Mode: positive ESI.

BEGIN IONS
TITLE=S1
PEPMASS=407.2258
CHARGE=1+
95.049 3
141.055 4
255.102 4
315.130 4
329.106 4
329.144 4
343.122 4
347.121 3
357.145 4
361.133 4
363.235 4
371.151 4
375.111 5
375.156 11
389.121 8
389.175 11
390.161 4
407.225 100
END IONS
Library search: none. No confident formula. Low-mass fragments fit 141.055 C7H9O3+, 95.049 C6H7O+. Observed at 254 s.

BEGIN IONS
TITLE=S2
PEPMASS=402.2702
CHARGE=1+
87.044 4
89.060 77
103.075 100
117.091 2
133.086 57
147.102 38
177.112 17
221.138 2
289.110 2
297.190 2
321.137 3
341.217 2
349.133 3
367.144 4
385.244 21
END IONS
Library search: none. No confident formula. Low-mass fragments fit 147.102 C7H15O3+, 133.086 C6H13O3+, 103.075 C5H11O2+, 89.060 C4H9O2+. Possible markers: 133.086 (polyethylene glycol unit), 89.060 (polyethylene glycol unit). Observed at 254 s.

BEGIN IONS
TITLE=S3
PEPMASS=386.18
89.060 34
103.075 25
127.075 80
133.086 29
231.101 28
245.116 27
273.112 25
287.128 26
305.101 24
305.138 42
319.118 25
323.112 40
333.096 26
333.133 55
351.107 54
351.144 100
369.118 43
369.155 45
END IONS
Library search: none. No confident formula. Low-mass fragments fit 133.086 C6H13O3+, 127.075 C7H11O2+, 103.075 C5H11O2+, 89.060 C4H9O2+. Possible markers: 133.086 (polyethylene glycol unit), 89.060 (polyethylene glycol unit). Observed at 253 s.

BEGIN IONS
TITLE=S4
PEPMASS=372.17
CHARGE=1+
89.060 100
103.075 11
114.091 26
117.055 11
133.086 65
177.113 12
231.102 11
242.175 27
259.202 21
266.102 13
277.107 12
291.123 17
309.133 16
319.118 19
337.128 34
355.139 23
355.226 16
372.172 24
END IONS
Probably not a sample metabolite as such: calcium adduct ion, CaC16H30NO6+. A better scan would help confirm this. Confidence 0.78. Observed at 252 s.

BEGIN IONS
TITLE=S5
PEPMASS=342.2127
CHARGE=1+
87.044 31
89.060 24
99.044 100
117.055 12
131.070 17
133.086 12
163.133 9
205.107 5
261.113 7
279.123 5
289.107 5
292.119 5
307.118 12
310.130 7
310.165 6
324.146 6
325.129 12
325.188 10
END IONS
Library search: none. No confident formula. Low-mass fragments fit 163.133 C8H19O3+, 133.086 C6H13O3+, 131.070 C6H11O3+, 117.055 C5H9O3+, 99.044 C5H7O2+, 89.060 C4H9O2+, 87.044 C4H7O2+. Possible markers: 89.060 (polyethylene glycol unit). Observed at 251 s.

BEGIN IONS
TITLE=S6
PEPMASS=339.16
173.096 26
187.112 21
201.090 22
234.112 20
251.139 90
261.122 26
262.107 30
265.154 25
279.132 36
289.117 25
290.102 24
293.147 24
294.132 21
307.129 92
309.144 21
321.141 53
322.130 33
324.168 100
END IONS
Probably not a sample metabolite as such: calcium adduct ion, CaC15H27N2O4+. Confidence 0.53. Observed at 248 s.

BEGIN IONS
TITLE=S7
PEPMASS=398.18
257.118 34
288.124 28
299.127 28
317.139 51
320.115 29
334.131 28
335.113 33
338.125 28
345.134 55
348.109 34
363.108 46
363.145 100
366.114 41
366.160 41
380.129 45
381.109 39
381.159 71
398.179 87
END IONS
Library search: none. No confident formula. Observed at 251 s.

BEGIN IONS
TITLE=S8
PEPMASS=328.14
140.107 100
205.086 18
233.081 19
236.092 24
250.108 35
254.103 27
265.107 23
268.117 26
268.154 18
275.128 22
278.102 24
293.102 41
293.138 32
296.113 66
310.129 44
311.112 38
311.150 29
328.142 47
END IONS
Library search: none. No confident formula. Low-mass fragments fit 140.107 C8H14NO+. Observed at 253 s.

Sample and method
Source given for the study: environmental samples
Mass spectrometer: Q Exactive
Setting: coral reef, Moorea
Material: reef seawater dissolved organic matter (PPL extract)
Extract: solid-phase extraction (PPL)
Title: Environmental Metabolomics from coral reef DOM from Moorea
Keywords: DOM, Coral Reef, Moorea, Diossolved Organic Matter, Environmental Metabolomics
